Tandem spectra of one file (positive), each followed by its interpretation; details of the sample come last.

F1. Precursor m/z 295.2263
67.0542 25 C5H7+
69.0698 17 C5H9+
71.0854 44 C5H11+
81.0697 33 C6H9+
93.0697 26 C7H9+
95.0854 36 C7H11+
99.0803 42 C6H11O+
105.0696 15 C8H9+
107.0853 25 C8H11+
109.1010 38 C8H13+
119.0854 20 C9H11+
121.1009 27 C9H13+
133.1009 20 C10H13+
135.1165 20 C10H15+
147.1162 17 C11H15+
151.1113 20 C10H15O+
161.1321 16 C12H17+
162.0905 16
180.1013 53
187.1478 14
191.1062 100
195.1374 14 C12H19O2+
241.0853 18
259.0963 25
259.2052 20 C18H27O+ loss of 2 H2O
277.2150 66 C18H29O2+ loss of H2O
278.1744 64
295.2254 28 precursor
Identity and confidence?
C18H31O3+; most likely C18H30O3 as [M+H]+. No structure assigned. tR 5.0 min.

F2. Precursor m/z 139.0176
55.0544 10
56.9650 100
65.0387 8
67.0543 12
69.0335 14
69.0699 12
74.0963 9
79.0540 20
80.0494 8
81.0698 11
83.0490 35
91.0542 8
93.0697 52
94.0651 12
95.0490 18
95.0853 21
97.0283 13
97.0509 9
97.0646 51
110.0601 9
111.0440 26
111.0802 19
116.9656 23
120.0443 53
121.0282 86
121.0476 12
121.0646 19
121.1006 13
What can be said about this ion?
Likely calcium adduct ion: CaC4H7N2O+. A better scan would help confirm this. tR 4.7 min.

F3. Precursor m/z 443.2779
81.0696 18 C6H9+
85.0647 22 C5H9O+
93.0696 19 C7H9+
95.0853 26 C7H11+
97.0645 13 C6H9O+
107.0853 22 C8H11+
109.0645 13 C7H9O+
109.1009 13 C8H13+
121.1008 17 C9H13+
123.0800 22 C8H11O+
133.1008 13 C10H13+
147.1163 13 C11H15+
149.1320 19 C11H17+
159.1162 13 C12H15+
173.0956 13 C12H13O+
265.1579 13 C19H21O+
272.0799 81
283.1689 19 C19H23O2+
290.0909 20
311.1993 19 C21H27O2+
365.2465 17 C25H33O2+ loss of C2H6O3
389.2461 13 C27H33O2+ loss of 3 H2O
402.1564 17
407.2564 100 C27H35O3+ loss of 2 H2O
408.2599 22
420.1680 30
425.2651 39
443.2769 83 precursor
What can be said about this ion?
Best ion formula, uncertain: C27H39O5+. tR 4.8 min.

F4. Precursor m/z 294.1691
67.0542 9 C5H7+
81.0697 11 C6H9+
83.0489 9 C5H7O+
93.0697 9 C7H9+
95.0853 16 C7H11+
105.0698 8 C8H9+
107.0852 11 C8H11+
109.0645 8 C7H9O+
109.1010 10 C8H13+
119.0852 8 C9H11+
121.1009 7 C9H13+
133.1009 9 C10H13+
139.0387 43 C7H7O3+
145.1008 15 C11H13+
161.0955 8 C11H13O+
173.0958 7 C12H13O+
175.1114 8 C12H15O+
189.0907 8 C12H13O2+
203.1062 12 C13H15O2+ loss of C3H9NO2
205.1219 26 C13H17O2+ loss of C3H7NO2
221.1166 19 C13H17O3+ loss of C3H7NO
231.1010 20 C14H15O3+ loss of C2H9NO
249.1115 100 C14H17O4+ loss of C2H7N
250.1147 10
257.0801 8
258.0836 30
275.1997 19
276.0940 11
Identity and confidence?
Best ion formula, uncertain: C16H24NO4+. tR 4.4 min.

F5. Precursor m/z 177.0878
55.0292 2 C2H3N2+
56.0496 1 C3H6N+
57.0449 1 C2H5N2+
69.0446 22 C3H5N2+
80.0238 1 C3H2N3+ loss of C4H7N3
82.0397 2 C3H4N3+ loss of C4H5N3
84.0554 1 C3H6N3+ loss of C4H3N3
91.0540 1
94.0397 1 C4H4N3+ loss of C3H5N3
96.0553 14 C4H6N3+ loss of C3H3N3
107.0349 1
110.0346 1
119.0488 1
121.0505 1 C5H5N4+ loss of C2H4N2
121.0639 1
123.0661 4 C5H7N4+ loss of C2H2N2
136.0614 2 C5H6N5+ loss of C2H3N
148.0613 3 C6H6N5+ loss of CH3N
149.0591 1
149.0957 1
150.0771 2 C6H8N5+ loss of HCN
166.0717 1
177.0877 100 precursor
Identity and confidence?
C7H9N6+; most likely C7H8N6 as [M+H]+. No structure assigned. tR 4.4 min.

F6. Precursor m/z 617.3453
163.0719 5
165.0879 71 C6H9N6+
166.0922 3
177.0878 72 C7H9N6+
178.0918 3
195.0985 100 C7H11N6O+
196.1018 3
207.0984 76 C8H11N6O+
208.1011 4
225.1089 2
239.1244 5 C9H15N6O2+
241.1401 4
253.1403 8 C10H17N6O2+
253.1950 1
269.1348 6 C10H17N6O3+
271.1504 8 C10H19N6O3+
283.1505 46 C11H19N6O3+
284.1534 4
289.1610 7 C10H21N6O4+
301.1608 13
315.1767 3
329.1927 2
359.2030 3
377.2125 6 C14H29N6O6+
585.3224 3
Best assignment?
Best ion formula, uncertain: C23H45N12O8+. tR 4.7 min.
Chance of each structure for C23H44N12O8 [M+H]+: 0.21 COCN(COC)c1nc(NCNc2nc(N(COC)COC)nc(N(COC)COC)n2)nc(N(COC)COC)n1 | 0.79 not listed

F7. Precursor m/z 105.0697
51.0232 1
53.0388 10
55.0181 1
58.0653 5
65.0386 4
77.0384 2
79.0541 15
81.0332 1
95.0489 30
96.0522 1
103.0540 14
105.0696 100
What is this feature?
The ion is C8H9+. tR 4.9 min.

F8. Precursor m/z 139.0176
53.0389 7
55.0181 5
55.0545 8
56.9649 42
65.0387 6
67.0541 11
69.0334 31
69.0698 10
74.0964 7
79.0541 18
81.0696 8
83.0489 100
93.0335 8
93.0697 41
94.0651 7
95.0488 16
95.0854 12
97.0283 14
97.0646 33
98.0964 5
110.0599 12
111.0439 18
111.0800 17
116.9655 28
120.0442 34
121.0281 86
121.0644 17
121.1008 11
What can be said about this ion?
Likely calcium adduct ion: CaC4H7N2O+. A better scan would help confirm this. tR 4.1 min.

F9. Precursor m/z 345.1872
69.0698 3
81.0696 2
95.0488 2
95.0854 3
102.0911 3
105.0697 2
109.1009 3
118.0496 6 C4H8NO3+
121.0642 2
121.1008 2
123.0438 2
151.0723 3
163.0722 52 C6H7N6+
164.0768 2
168.0625 2
177.0879 100 C7H9N6+
178.0918 4
181.0498 2
186.1120 31 C9H16NO3+
187.1151 2
207.0984 55
208.1022 3
208.1317 2
220.1327 11
239.1243 7 C9H15N6O2+
253.1399 3
269.1346 4 C10H17N6O3+ loss of C3H8O2
283.1503 3
Best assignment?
Best ion formula, uncertain: C13H25N6O5+. Another ion of the same compound would help confirm this. tR 4.2 min.

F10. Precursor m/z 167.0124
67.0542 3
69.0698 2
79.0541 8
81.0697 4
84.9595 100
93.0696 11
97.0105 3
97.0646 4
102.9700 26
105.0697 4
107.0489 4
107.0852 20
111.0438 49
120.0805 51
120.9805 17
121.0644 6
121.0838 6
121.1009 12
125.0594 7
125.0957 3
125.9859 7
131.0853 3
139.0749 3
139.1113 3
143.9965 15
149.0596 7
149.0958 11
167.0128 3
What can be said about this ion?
Likely calcium adduct ion: CaC5H7N2O2+. A better scan would help confirm this. tR 4.2 min.

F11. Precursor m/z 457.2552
71.0490 2 C4H7O+
81.0697 1 C6H9+
95.0854 1 C7H11+
109.1011 1
111.0801 2 C7H11O+
121.1007 1
123.0802 1 C8H11O+
161.0568 2 C8H10NaO2+
173.0572 1
173.0957 1 C12H13O+
176.0803 4
177.0882 1 C9H14NaO2+
178.0959 4
191.0674 31 C9H12NaO3+
192.0750 12
265.1577 1
281.1533 1
299.0732 2
301.1404 5 C16H22NaO4+
302.1470 3 C16H23NaO4+•
303.1552 3 C16H24NaO4+
304.1625 2
315.1559 2 C17H24NaO4+
330.1796 1
427.2446 2 C24H36NaO5+ loss of CH2O
439.2426 14
440.2461 2
457.2547 100 precursor
Identity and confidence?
C25H38NaO6+; most likely C25H38O6 as [M+Na]+. No structure assigned. tR 4.5 min.

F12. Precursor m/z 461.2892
58.0653 47
85.0646 28 C5H9O+
95.0852 10 C7H11+
113.0594 21 C6H9O2+
123.0801 25 C8H11O+
171.1489 15
199.1439 17
203.1062 11 C13H15O2+
238.1541 14
256.1803 13
265.1581 11
283.1689 17 C19H23O2+
295.2051 10 C21H27O+
302.1494 18 C18H22O4+•
311.1998 14 C21H27O2+
312.1699 38
313.1752 14
313.2171 12
330.1795 10
337.2158 14
389.2462 14 C27H33O2+ loss of H8O4
407.2566 49 C27H35O3+ loss of 3 H2O
415.2325 42
416.2373 19
425.2673 93 C27H37O4+ loss of 2 H2O
426.2705 16
443.2770 37 C27H39O5+ loss of H2O
461.2908 100 precursor
Annotation?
C27H41O6+; most likely C27H40O6 as [M+H]+. No structure assigned. tR 4.6 min.

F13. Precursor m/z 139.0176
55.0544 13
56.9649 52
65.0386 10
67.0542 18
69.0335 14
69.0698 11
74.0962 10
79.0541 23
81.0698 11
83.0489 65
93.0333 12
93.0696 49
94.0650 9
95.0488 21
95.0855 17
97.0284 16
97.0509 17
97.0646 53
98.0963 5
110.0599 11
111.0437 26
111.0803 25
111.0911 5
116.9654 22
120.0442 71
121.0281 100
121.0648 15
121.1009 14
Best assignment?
Likely calcium adduct ion: CaC4H7N2O+. A better scan would help confirm this. tR 4.5 min.

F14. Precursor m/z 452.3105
69.0697 2
70.0650 23 C4H8N+
100.1118 100 C6H14N+
101.1150 3
128.1067 1
184.1327 41 C10H18NO2+
185.1362 2
212.1275 51 C11H18NO3+
213.1309 3
224.1641 1
297.2164 2
325.2112 4
452.3106 12 precursor
Which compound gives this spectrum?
C24H42N3O5+; most likely C24H41N3O5 as [M+H]+. No structure assigned. Likely class: Peptidomimetics. tR 4.8 min.

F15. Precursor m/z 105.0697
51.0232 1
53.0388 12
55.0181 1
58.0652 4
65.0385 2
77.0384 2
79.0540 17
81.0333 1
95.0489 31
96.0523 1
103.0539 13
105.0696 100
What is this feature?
The ion is C8H9+. tR 4.3 min.

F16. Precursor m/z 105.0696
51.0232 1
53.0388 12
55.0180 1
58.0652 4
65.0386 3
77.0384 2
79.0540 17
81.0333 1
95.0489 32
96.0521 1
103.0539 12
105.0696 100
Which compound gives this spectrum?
The ion is C8H9+. tR 4.5 min.

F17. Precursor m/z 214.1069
56.9649 6
57.0700 12 C4H9+
67.0542 2
69.0698 3
81.0697 4
85.0646 8 C5H9O+
86.0962 7 C5H12N+
93.0697 3
95.0853 5 C7H11+
107.0853 2
139.0389 2
140.0339 3
148.0458 8
149.0356 3
151.0735 2
154.0857 3
155.0701 3
157.0513 7
158.0408 3
158.0590 3
161.0353 7
170.0406 18
172.0963 100 C8H14NO3+ loss of C2H2O
173.0993 4
179.0459 16
196.0960 4 C10H14NO3+ loss of H2O
203.1062 3
214.1067 21 precursor
What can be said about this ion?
C10H16NO4+; most likely C10H15NO4 as [M+H]+. No structure assigned. tR 4.2 min.

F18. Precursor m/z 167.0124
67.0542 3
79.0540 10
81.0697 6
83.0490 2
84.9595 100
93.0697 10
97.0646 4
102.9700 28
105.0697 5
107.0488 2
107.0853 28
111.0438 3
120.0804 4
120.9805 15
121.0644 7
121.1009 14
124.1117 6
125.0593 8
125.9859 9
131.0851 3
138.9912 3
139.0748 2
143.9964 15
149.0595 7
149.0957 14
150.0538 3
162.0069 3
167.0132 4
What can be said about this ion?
Reads as inorganic or metal-containing ion. A better scan would help confirm this. tR 4.6 min.

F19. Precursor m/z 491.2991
55.0544 5 C4H7+
59.0493 6 C3H7O+
69.0698 4 C5H9+
71.0490 100 C4H7O+
71.0854 8 C5H11+
81.0697 10 C6H9+
83.0853 47 C6H11+
109.0646 6 C7H9O+
111.0802 29 C7H11O+
127.0751 33 C7H11O2+
129.0907 35 C7H13O2+
161.0956 7 C11H13O+
187.0750 4
189.0906 13 C12H13O2+
189.1268 6 C13H17O+
191.1063 8 C12H15O2+
191.1425 5 C13H19O+
217.1218 15 C14H17O2+
219.1374 28 C14H19O2+
231.1374 6 C15H19O2+
245.1167 5 C15H17O3+
247.1322 5 C15H19O3+
259.1322 7 C16H19O3+
277.1428 8 C16H21O4+
329.2102 11 C21H29O3+
347.2206 91 C21H31O4+
348.2241 12
365.2311 8 C21H33O5+
Which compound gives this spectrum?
Best ion formula, uncertain: C28H43O7+. tR 4.8 min.

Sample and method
Source: Alternaria
Instrument: Q Exactive
This injection: time: 3 weeks; method: C18 reverse phase, positive ESI, Q Exactive; material: fungal culture extract; extract: ethyl acetate
Project: Chemical and Genetic Fungal Diversity
Keywords: LCMS, ALTERNARIA
Repository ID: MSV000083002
